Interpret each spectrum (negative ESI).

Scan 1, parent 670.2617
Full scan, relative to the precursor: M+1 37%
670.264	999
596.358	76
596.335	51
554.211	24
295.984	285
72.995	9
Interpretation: Tentative formulas, best first: C38H40NO10- 0.22; C26H44N3O17- 0.15. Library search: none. Retention time: 3.8 min. CE 30.

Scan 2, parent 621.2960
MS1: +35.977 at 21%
621.296	999	C27H51NaO12P- (precursor)
577.242	157	C24H43NaO12P- (loss of C3H8)
547.332	64
315.033	77
305.252	9
305.231	38	C16H33O5-
241.005	25
152.993	81	CH7NaO5P-
Interpretation: Tentatively the lipid LPI 18:0 (C27H53O12P, [M+Na-2H]-). This ion alone may not settle the call. Confidence 0.69. Retention time: 3.8 min. CE 30.

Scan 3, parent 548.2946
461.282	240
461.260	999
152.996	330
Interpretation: Tentative composition C26H47NO9P-. This scan alone may not settle the call. Retention time: 3.8 min. CE 30.

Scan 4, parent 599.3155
599.312	999	C27H52O12P- (precursor)
536.297	10
315.047	42
283.277	33
217.001	10	C7H5O8-
152.997	53	C3H6O5P-
Interpretation: Tentatively the lipid LPI 18:0 (C27H53O12P, [M-H]-). Confidence 0.59. Retention time: 3.8 min. CE 30.

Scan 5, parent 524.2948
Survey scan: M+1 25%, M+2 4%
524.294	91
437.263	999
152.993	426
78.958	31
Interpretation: The ion is C24H47NO9P-. Retention time: 3.8 min. CE 30.

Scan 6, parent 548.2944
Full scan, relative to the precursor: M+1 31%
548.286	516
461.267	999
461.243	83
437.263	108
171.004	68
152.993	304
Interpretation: Tentative formulas, best first: C28H42N3O8- 0.09. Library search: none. Retention time: 3.8 min. CE 30.

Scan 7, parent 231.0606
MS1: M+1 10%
84.049	147
61.990	36
41.999	999	CNO-
Interpretation: Tentative composition C8H11N2O6-. Confidence 0.52. Retention time: 3.8 min. CE 30.

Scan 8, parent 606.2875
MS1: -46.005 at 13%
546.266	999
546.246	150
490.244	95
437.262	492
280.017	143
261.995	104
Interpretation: Mass differences fit C2H4O2 to 546.266. Tentative formulas, best first: C31H44NO11- 0.22. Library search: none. Retention time: 3.8 min. CE 30.

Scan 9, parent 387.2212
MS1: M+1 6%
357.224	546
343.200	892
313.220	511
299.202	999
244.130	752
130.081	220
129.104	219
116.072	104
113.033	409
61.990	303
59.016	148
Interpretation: Tentative composition C17H31N4O6-. This scan alone may not settle the call. Retention time: 3.8 min. CE 30.

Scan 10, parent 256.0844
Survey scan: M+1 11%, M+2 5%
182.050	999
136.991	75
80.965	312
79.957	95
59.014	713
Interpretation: Tentative formulas, best first: C8H18NO6S- 0.59. Top candidate: [M-H]- of C8H19NO6S. Assuming C8H18NO6S-: assigned ions: 182.050 C5H12NO4S-, 136.991 C3H5O4S-, 80.965 HO3S-, 59.014 C2H3O2-. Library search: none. Retention time: 3.8 min. CE 30.

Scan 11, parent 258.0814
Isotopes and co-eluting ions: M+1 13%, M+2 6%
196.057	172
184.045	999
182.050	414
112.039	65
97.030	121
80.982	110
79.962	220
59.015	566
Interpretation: Small ions: 59.015 C2H3O2-. Tentative formulas, best first: C11H16NO4S- 0.18. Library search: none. Retention time: 3.8 min. CE 30.

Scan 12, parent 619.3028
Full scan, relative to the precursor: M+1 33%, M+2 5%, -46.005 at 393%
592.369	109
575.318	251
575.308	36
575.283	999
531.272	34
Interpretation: Mass differences fit CO2 to 575.318. Tentative formulas, best first: C33H48O9P- 0.45. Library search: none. Retention time: 3.8 min. CE 30.

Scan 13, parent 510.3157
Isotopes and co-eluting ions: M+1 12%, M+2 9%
423.330	40
423.287	999	C21H44O6P- (loss of C3H5NO2)
201.019	78
152.995	56	C3H6O5P-
78.958	43	O3P-
Interpretation: Probably LPS O-18:0, C24H50NO8P, as [M-H]-. Confidence 0.71. Retention time: 3.8 min. CE 30.

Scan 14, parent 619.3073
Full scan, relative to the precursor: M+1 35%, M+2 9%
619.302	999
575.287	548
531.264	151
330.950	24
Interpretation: Tentative formulas, best first: C26H52O14P- 0.44. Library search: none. Retention time: 3.8 min. CE 30.

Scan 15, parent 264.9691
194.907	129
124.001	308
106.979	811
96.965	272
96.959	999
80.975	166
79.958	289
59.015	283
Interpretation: Reads as inorganic or metal-containing ion. Confidence 0.80. The spectrum may be mixed. Retention time: 3.9 min. CE 30.

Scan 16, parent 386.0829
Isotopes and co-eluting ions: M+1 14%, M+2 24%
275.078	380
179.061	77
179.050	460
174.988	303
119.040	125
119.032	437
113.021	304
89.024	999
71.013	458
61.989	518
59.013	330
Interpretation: Small ions: 89.024 C3H5O3-, 71.013 C3H3O2-, 59.013 C2H3O2-. Formula: undetermined. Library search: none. Retention time: 3.9 min. CE 30.

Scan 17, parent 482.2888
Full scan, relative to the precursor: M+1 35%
395.295	261	C20H44O5P- (loss of C2HNO3)
395.258	999	C19H40O6P- (loss of C3H5NO2)
395.245	521
96.965	43
78.958	272	O3P-
Interpretation: Tentatively the lipid LPS O-16:0 (C22H46NO8P, [M-H]-). Confidence 0.52. Retention time: 3.9 min. CE 30.

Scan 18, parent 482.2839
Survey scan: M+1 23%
464.830	48
395.257	999	C19H40O6P- (loss of C3H5NO2)
78.957	98
Interpretation: Tentatively the lipid LPS O-16:0 (C22H46NO8P, [M-H]-). Confidence 0.52. Retention time: 3.9 min. CE 30.

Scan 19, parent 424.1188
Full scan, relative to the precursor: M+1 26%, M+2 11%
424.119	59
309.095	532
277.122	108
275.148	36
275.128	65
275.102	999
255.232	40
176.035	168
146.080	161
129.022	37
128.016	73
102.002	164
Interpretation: Small ions: 146.080 C6H12NO3-. Tentative formulas, best first: C18H22N3O7S- 0.25. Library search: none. Retention time: 4.0 min. CE 30.

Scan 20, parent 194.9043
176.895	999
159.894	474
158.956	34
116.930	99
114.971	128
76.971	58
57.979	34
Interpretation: Reads as inorganic or metal-containing ion. Confidence 0.80. Retention time: 4.1 min. CE 30.

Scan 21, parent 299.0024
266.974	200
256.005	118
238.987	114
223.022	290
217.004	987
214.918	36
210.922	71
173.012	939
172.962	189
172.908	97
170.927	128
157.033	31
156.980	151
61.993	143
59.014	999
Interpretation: Small ions: 59.014 C2H3O2-. Formula: undetermined. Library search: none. The spectrum may be mixed. Retention time: 4.1 min. CE 30.

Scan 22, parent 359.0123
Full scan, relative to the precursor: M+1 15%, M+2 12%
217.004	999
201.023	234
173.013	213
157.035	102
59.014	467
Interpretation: Small ions: 59.014 C2H3O2-. Tentative formulas, best first: C13H13O8P2- 0.13. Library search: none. Retention time: 4.1 min. CE 30.

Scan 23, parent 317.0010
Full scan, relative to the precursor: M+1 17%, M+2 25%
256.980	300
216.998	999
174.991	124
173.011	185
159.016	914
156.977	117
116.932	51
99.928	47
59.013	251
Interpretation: Mass differences fit C2H4O2 to 256.980. Small ions: 59.013 C2H3O2-. Tentative formulas, best first: C9H9N4O5S2- 0.46. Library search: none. Retention time: 4.1 min. CE 30.

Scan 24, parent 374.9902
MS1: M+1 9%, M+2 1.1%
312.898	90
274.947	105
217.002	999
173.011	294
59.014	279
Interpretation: Small ions: 59.014 C2H3O2-. Tentative formulas, best first: C9H13O12P2- 0.24. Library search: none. Retention time: 4.1 min. CE 30.

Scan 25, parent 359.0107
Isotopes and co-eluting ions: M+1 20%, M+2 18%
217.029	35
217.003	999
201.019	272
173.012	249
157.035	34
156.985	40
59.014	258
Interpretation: Small ions: 59.014 C2H3O2-. Tentative formulas, best first: C13H13O8P2- 0.27. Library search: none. Retention time: 4.2 min. CE 30.

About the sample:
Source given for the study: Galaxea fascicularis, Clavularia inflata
MS platform: ABI Sciex 6600 TripleTOF
Sample: material: whole coral holobiont; treatment: control (27 °C); time: 72 h; method: HILIC, negative mode; chromatography: HILIC; ACQUITY UPLC BEH Amide (100 x 2.1mm,1.7um)
Study: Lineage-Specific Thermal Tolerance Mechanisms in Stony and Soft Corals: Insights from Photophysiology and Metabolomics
